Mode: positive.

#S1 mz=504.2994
m/z 59.0495 / 219 "C3H7O+" | 73.0650 / 13 | 87.0440 / 77 "C4H7O2+" | 89.0596 / 437 "C4H9O2+ (piece *CCOCCO)" | 103.0389 / 24 | 103.0752 / 15 | 107.0701 / 10 | 117.0544 / 999 "C5H9O3+" | 117.0910 / 11 | 118.0578 / 21 | 131.0702 / 20 | 133.0858 / 267 | 161.0807 / 93 "C7H13O4+" | 177.1120 / 62 "C8H17O4+ (piece *CCOCCOCCOCCO)" | 447.3467 / 16 | 487.2750 / 13
Annotation: [M+NH4]+ of C21H42O12, probably COC(=O)COCCOCCOCCOCCOCCOCCOCCOCCOCCO. Eluted at 3.0 min.
Structure candidates for C21H42O12 [M+NH4]+, most likely first: 0.79 COC(=O)COCCOCCOCCOCCOCCOCCOCCOCCOCCO | 0.21 none of these

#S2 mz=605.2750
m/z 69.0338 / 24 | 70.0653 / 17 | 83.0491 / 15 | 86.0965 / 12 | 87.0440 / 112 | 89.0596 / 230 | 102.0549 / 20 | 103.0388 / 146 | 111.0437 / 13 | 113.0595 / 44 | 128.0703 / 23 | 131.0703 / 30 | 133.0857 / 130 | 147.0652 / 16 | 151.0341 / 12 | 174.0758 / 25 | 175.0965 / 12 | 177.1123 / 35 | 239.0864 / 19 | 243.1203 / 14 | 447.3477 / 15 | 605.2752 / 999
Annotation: Small ions: 131.0703 C6H11O3+, 113.0595 C6H9O2+, 103.0388 C4H7O3+, 102.0549 C4H8NO2+, 89.0596 C4H9O2+, 87.0440 C4H7O2+, 86.0965 C5H12N+, 83.0491 C5H7O+, 70.0653 C4H8N+, 69.0338 C4H5O+. Candidate ion formulas, none certain: C23H45N2O16+ (score 0.37, explains 94%). Eluted at 3.0 min.

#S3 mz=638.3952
m/z 59.0495 / 116 "C3H7O+" | 73.0286 / 21 | 73.0650 / 29 | 87.0440 / 978 "C4H7O2+" | 88.0474 / 17 | 89.0596 / 999 "C4H9O2+" | 90.0628 / 17 | 103.0389 / 31 | 103.0752 / 105 "C5H11O2+" | 113.0595 / 42 "C6H9O2+" | 117.0908 / 19 | 121.0857 / 29 | 131.0701 / 233 "C6H11O3+" | 133.0858 / 610 | 147.1015 / 26 | 163.0964 / 36 | 175.0963 / 145 "C8H15O4+" | 177.1120 / 146 "C8H17O4+" | 207.1226 / 24 | 219.1226 / 41 "C10H19O5+" | 221.1383 / 19 | 447.3471 / 28
Annotation: Likely formula C27H56O15 ([M+NH4]+, ion C27H60NO15+). Eluted at 3.1 min.

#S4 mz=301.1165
m/z 70.0654 / 132 "C4H8N+" | 81.0700 / 121 "C6H9+" | 84.0808 / 222 "C5H10N+" | 86.0964 / 236 | 89.0596 / 864 | 122.0600 / 137 "C7H8NO+ (loss of C9H9NO3)" | 124.0758 / 181 "C7H10NO+ (loss of C9H7NO3)" | 133.0858 / 397 | 143.0940 / 242 | 180.1017 / 730 "C10H14NO2+ (loss of C6H3NO2)" | 193.1383 / 118 | 213.1020 / 118 "C13H13N2O+ (loss of C3H4O3)" | 226.0739 / 235 "C13H10N2O2+•" | 227.1187 / 174 "C14H15N2O+ (loss of C2H2O3)" | 229.0969 / 152 "C13H13N2O2+ (loss of C3H4O2)" | 241.0969 / 978 "C14H13N2O2+ (loss of C2H4O2)" | 255.1123 / 999 "C15H15N2O2+ (loss of CH2O2)" | 256.0961 / 318 "C15H14NO3+ (loss of CH3NO)" | 273.1589 / 195 | 283.1070 / 619 "C16H15N2O3+ (loss of H2O)" | 283.1732 / 185 | 301.1187 / 163 "precursor"
Annotation: Likely formula C16H16N2O4 ([M+H]+, ion C16H17N2O4+). Eluted at 3.1 min.

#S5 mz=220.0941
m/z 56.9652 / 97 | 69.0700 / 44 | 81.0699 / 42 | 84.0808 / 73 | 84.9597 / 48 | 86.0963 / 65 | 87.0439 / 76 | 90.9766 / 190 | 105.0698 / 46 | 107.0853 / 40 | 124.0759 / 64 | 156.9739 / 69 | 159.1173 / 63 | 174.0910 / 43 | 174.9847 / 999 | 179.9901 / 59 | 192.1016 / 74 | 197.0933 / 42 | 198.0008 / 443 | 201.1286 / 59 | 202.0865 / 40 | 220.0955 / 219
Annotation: Composition C10H15NNaO3+; not identified further. Another ion of the same compound would help confirm this. Some main peaks are unassigned, so the spectrum may be mixed. Eluted at 3.0 min.

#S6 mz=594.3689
m/z 59.0495 / 72 "C3H7O+" | 73.0286 / 20 | 73.0649 / 25 | 87.0440 / 810 "C4H7O2+" | 88.0473 / 18 | 89.0596 / 999 "C4H9O2+" | 90.0629 / 23 | 95.0489 / 15 | 103.0388 / 39 | 103.0752 / 65 "C5H11O2+" | 107.0701 / 15 | 113.0595 / 42 "C6H9O2+" | 117.0908 / 19 | 131.0701 / 174 "C6H11O3+" | 133.0857 / 591 | 134.0889 / 21 | 147.1013 / 18 | 175.0962 / 121 "C8H15O4+" | 177.1119 / 154 "C8H17O4+" | 219.1226 / 39 | 221.1380 / 23 | 447.3464 / 28
Annotation: Likely formula C25H52O14 ([M+NH4]+, ion C25H56NO14+). Eluted at 3.0 min.

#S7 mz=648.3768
m/z 55.0547 / 69 "C4H7+" | 71.0494 / 70 "C4H7O+" | 79.0543 / 244 "C6H7+" | 81.0335 / 280 "C5H5O+" | 81.0699 / 182 "C6H9+" | 83.0491 / 217 "C5H7O+" | 84.0807 / 68 | 85.0284 / 66 "C4H5O2+" | 86.0963 / 85 | 87.0440 / 308 "C4H7O2+" | 89.0597 / 999 "C4H9O2+" | 93.0696 / 81 "C7H9+" | 95.0490 / 80 "C6H7O+" | 95.0852 / 88 "C7H11+" | 99.0440 / 91 "C5H7O2+" | 105.0696 / 77 "C8H9+" | 129.0541 / 177 "C6H9O3+" | 133.0860 / 469 | 177.1115 / 76 "C8H17O4+" | 315.1550 / 72 | 329.1462 / 82 | 447.3456 / 71
Annotation: Likely formula C28H54O15 ([M+NH4]+, ion C28H58NO15+). This scan alone may not settle the call. Eluted at 3.0 min.

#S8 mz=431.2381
m/z 70.0653 / 16 | 86.0964 / 40 "C5H12N+" | 89.0596 / 50 "C4H9O2+" | 96.0442 / 19 | 97.0285 / 12 | 126.0547 / 15 | 128.1069 / 14 | 133.0858 / 31 | 138.0547 / 41 "C7H8NO2+" | 186.0759 / 19 | 194.1178 / 11 | 212.1279 / 126 "C11H18NO3+" | 230.1385 / 999 "C11H20NO4+" | 231.1417 / 49 | 254.1385 / 12 | 272.1487 / 248 "C13H22NO5+ (loss of C7H13NO3)" | 273.1526 / 13 | 300.1431 / 225 "C14H22NO6+ (loss of C6H13NO2)" | 301.1466 / 15 | 323.1958 / 15 | 431.2363 / 16 "precursor"
Annotation: Tentative composition C20H35N2O8+. Eluted at 3.0 min.

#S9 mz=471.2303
m/z 70.0653 / 666 "C4H8N+" | 84.0442 / 147 "C4H6NO+" | 84.0807 / 104 "C5H10N+" | 86.0964 / 257 "C5H12N+" | 87.0440 / 404 "C4H7O2+" | 89.0597 / 659 "C4H9O2+" | 128.0704 / 127 "C6H10NO2+" | 133.0858 / 332 | 144.0651 / 165 "C6H10NO3+" | 180.0999 / 88 "C8H15NNaO2+" | 196.0946 / 92 "C8H15NNaO3+" | 204.0864 / 86 "C8H14NO5+" | 215.1386 / 197 "C10H19N2O3+" | 226.0685 / 184 "C8H13NNaO5+" | 229.1544 / 904 "C11H21N2O3+" | 230.1383 / 234 "C11H20NO4+" | 252.1207 / 212 "C11H19NNaO4+" | 270.1300 / 259 "C11H21NNaO5+" | 315.1553 / 323 | 340.1362 / 338 "C14H23NNaO7+ (loss of C6H13NO2)" | 358.1489 / 104 "C16H24NO8+ (loss of C4H12NNaO)" | 471.2308 / 999 "precursor"
Annotation: Tentative composition C20H36N2NaO9+. Another ion of the same compound would help confirm this. Eluted at 3.0 min.

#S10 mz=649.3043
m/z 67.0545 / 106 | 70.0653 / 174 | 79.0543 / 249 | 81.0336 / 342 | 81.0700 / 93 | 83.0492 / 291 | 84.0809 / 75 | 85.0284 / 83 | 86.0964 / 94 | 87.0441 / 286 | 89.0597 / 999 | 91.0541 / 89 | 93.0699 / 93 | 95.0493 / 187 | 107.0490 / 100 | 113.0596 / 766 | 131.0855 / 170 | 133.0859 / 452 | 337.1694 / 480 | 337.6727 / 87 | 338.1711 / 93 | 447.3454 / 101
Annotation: Small ions: 131.0855 C10H11+, 113.0596 C6H9O2+, 107.0490 C7H7O+, 95.0493 C6H7O+, 93.0699 C7H9+, 91.0541 C7H7+, 89.0597 C4H9O2+, 87.0441 C4H7O2+, 86.0964 C5H12N+, 85.0284 C4H5O2+, 84.0809 C5H10N+, 83.0492 C5H7O+, 81.0700 C6H9+, 81.0336 C5H5O+, 79.0543 C6H7+, 70.0653 C4H8N+, 67.0545 C5H7+. Eluted at 3.1 min.

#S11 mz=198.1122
m/z 93.0699 / 10 | 95.0854 / 12 | 96.0442 / 13 | 96.0806 / 14 | 106.9917 / 27 | 110.0599 / 17 | 121.0645 / 16 | 124.0756 / 999 "C7H10NO+ (loss of C3H6O2)" | 125.0023 / 55 | 125.0788 / 30 | 138.0912 / 183 "C8H12NO+ (loss of C2H4O2)" | 148.0755 / 10 | 149.0596 / 15 | 152.1069 / 23 | 156.9744 / 16 | 158.0028 / 23 | 166.0861 / 112 "C9H12NO2+ (loss of CH4O)" | 170.1173 / 18 | 174.9847 / 194 | 176.0129 / 12 | 180.1017 / 18 | 198.1122 / 343 "precursor"
Annotation: Likely formula C10H15NO3 ([M+H]+, ion C10H16NO3+). Eluted at 3.0 min.

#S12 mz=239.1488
m/z 56.9652 / 28 | 69.0702 / 41 "C5H9+ (loss of C5H14O6)" | 70.0654 / 35 | 84.0809 / 55 | 86.0966 / 40 | 89.0596 / 999 "C4H9O2+ (loss of C6H14O4)" | 107.0701 / 36 | 124.0755 / 82 | 133.0858 / 388 | 151.0967 / 31 | 154.1025 / 52 | 155.0584 / 27 | 168.0490 / 50 | 177.0545 / 249 | 177.1124 / 30 | 179.0811 / 44 | 186.0597 / 35 | 192.1439 / 30 | 198.0001 / 40 | 215.1468 / 26 | 216.0112 / 38 | 239.1480 / 55 "precursor"
Annotation: Tentatively pentaethylene glycol, OCCOCCOCCOCCOCCO or a related isomer (C10H22O6, [M+H]+). Class: Organooxygen compounds. Eluted at 3.0 min.
Structure candidates for C10H22O6 [M+H]+, most likely first: 0.43 pentaethylene glycol, OCCOCCOCCOCCOCCO | 0.04 2-[2-[1-[2-(2-hydroxyethoxy)ethoxy]ethoxy]ethoxy]ethanol, CC(OCCOCCO)OCCOCCO | 0.03 4-[2-[2-(2-hydroxyethoxy)ethoxy]ethoxy]butane-1,3-diol, OCCOCCOCCOCC(O)CCO | 0.50 none of these

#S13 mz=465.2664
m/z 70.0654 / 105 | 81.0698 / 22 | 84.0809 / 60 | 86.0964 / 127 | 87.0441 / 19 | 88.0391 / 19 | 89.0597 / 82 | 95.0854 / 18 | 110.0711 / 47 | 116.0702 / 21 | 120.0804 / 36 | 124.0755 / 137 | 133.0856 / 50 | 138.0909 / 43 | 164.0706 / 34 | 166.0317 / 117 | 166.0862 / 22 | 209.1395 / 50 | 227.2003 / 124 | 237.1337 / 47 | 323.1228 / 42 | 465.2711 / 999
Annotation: Small ions: 124.0755 C7H10NO+, 120.0804 C8H10N+, 116.0702 C5H10NO2+, 110.0711 C5H8N3+, 95.0854 C7H11+, 89.0597 C4H9O2+, 88.0391 C3H6NO2+, 87.0441 C4H7O2+, 86.0964 C5H12N+, 84.0809 C5H10N+, 81.0698 C6H9+, 70.0654 C4H8N+. Eluted at 3.1 min.

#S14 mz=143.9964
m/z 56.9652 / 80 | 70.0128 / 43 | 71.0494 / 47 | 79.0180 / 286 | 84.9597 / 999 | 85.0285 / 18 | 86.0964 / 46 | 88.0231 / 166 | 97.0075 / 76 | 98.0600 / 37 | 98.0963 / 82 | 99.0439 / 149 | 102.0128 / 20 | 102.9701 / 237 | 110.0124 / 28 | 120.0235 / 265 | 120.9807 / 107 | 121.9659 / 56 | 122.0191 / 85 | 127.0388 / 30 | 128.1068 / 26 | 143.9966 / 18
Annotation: Likely inorganic or metal-containing ion. This scan alone may not settle the call. Eluted at 3.0 min.

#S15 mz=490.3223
m/z 59.0495 / 817 "C3H7O+" | 70.0653 / 79 | 73.0650 / 33 | 86.0965 / 35 | 87.0440 / 75 "C4H7O2+" | 89.0596 / 916 "C4H9O2+" | 103.0752 / 999 "C5H11O2+ (piece *CCOCCOC)" | 104.0786 / 18 | 107.0701 / 23 | 117.0909 / 35 | 131.0704 / 26 | 133.0857 / 544 | 147.1014 / 281 "C7H15O3+ (piece *CCOCCOCCOC)" | 177.1119 / 132 "C8H17O4+" | 215.1392 / 20 | 229.1544 / 48 | 243.1344 / 21 | 315.1553 / 111 | 315.6584 / 30 | 333.1066 / 23 | 447.3456 / 45 | 473.2958 / 39
Annotation: [M+NH4]+ of C21H44O11, probably COCCOCCOCCOCCOCCOCCOCCOCCOCCOCCO. Eluted at 3.0 min.
Structure candidates for C21H44O11 [M+NH4]+, most likely first: 0.72 COCCOCCOCCOCCOCCOCCOCCOCCOCCOCCO | 0.28 none of these

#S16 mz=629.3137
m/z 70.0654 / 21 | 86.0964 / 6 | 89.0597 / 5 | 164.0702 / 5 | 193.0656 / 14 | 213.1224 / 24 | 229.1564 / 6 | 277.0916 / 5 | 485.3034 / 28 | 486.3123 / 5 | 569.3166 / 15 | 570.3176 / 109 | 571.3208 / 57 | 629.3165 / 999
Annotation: Small ions: 86.0964 C5H12N+, 70.0654 C4H8N+. Eluted at 3.0 min.

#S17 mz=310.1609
m/z 59.0494 / 347 "C3H7O+" | 67.0545 / 241 "C5H7+" | 70.0653 / 308 "C4H8N+" | 73.0285 / 402 "C3H5O2+" | 81.0699 / 503 "C6H9+" | 84.0807 / 445 "C5H10N+" | 86.0963 / 422 "C5H12N+" | 87.0440 / 249 "C4H7O2+" | 89.0596 / 810 "C4H9O2+" | 93.0699 / 212 "C7H9+" | 95.0491 / 196 "C6H7O+" | 95.0856 / 205 "C7H11+" | 107.0854 / 209 "C8H11+" | 109.0648 / 293 "C7H9O+" | 117.0544 / 240 "C5H9O3+ (loss of C9H16NNaO2)" | 124.0755 / 397 "C7H10NO+ (loss of C7H15NaO4)" | 133.0861 / 307 | 268.9209 / 191 | 286.9314 / 999 | 291.1953 / 218 | 292.1524 / 290 "C14H23NNaO4+ (loss of H2O)" | 310.1615 / 333 "precursor"
Annotation: Tentative composition C14H25NNaO5+. Another ion of the same compound would help confirm this. Eluted at 3.1 min.

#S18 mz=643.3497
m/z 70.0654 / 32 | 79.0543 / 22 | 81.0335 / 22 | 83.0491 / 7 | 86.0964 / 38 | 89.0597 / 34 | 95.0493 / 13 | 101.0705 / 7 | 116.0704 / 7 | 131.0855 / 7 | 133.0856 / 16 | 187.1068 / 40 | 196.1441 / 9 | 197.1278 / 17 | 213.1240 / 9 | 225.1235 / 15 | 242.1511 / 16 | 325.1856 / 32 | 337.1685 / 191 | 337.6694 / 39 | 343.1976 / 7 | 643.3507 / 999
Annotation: Small ions: 95.0493 C6H7O+, 89.0597 C4H9O2+, 86.0964 C5H12N+, 81.0335 C5H5O+, 79.0543 C6H7+, 70.0654 C4H8N+. Eluted at 3.1 min.

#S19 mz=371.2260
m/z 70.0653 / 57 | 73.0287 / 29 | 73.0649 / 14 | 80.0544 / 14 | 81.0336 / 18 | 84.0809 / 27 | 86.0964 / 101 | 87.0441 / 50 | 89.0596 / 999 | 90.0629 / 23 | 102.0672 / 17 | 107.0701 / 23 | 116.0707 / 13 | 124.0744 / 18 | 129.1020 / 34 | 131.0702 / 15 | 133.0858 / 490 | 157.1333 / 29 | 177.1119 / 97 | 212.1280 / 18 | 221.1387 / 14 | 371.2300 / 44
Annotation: Small ions: 89.0596 C4H9O2+, 86.0964 C5H12N+, 70.0653 C4H8N+. Eluted at 3.0 min.

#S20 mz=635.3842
m/z 73.0649 / 22 | 87.0440 / 158 "C4H7O2+" | 89.0596 / 999 "C4H9O2+ (piece *CCOCCO)" | 90.0630 / 16 | 117.0908 / 16 | 131.0701 / 38 | 133.0858 / 506 | 175.0963 / 17 | 177.1119 / 91 "C8H17O4+ (piece *CCOCCOCCOCCO)" | 447.3455 / 18
Annotation: [M+H]+ of C28H58O15, probably HO-PEG14-OH, OCCOCCOCCOCCOCCOCCOCCOCCOCCOCCOCCOCCOCCOCCO. Class: Organooxygen compounds. Eluted at 3.1 min.
Structure candidates for C28H58O15 [M+H]+, most likely first: 0.83 HO-PEG14-OH, OCCOCCOCCOCCOCCOCCOCCOCCOCCOCCOCCOCCOCCOCCO | 0.17 none of these

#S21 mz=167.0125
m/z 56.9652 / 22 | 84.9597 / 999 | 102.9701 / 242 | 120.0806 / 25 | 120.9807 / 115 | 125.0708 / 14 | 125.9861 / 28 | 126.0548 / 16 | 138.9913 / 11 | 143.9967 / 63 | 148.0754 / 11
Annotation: Likely inorganic or metal-containing ion. Eluted at 3.0 min.

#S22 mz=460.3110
m/z 55.0546 / 16 | 73.0286 / 36 | 73.0649 / 44 "C4H9O+" | 80.0545 / 20 | 86.0963 / 13 | 87.0440 / 129 "C4H7O2+" | 89.0596 / 999 "C4H9O2+" | 90.0629 / 37 | 102.0674 / 22 | 107.0701 / 27 | 115.0752 / 18 | 117.0908 / 24 | 131.0701 / 41 "C6H11O3+" | 133.0858 / 580 | 134.0891 / 29 | 175.0964 / 20 | 177.1120 / 156 "C8H17O4+" | 221.1383 / 30 | 283.1742 / 17 | 371.2275 / 54 "C16H35O9+ (loss of C4H11NO)" | 443.2852 / 21 | 447.3466 / 38
Annotation: Likely formula C20H42O10 ([M+NH4]+, ion C20H46NO10+). Class: Organooxygen compounds. Eluted at 3.1 min.
Structure candidates for C20H42O10 [M+NH4]+, most likely first: 0.49 PEG-10EO, CCOCCOCCOCCOCCOCCOCCOCCOCCOCCO | 0.51 none of these

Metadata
Organism or sample type: Homo sapiens
Acquired on: Q Exactive
Study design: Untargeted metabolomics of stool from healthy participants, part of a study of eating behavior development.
Clinical group: healthy
Method: C18 RP-UHPLC, Q Exactive, positive mode
Extract: ethanol-water (9:1)
Material: stool
Study: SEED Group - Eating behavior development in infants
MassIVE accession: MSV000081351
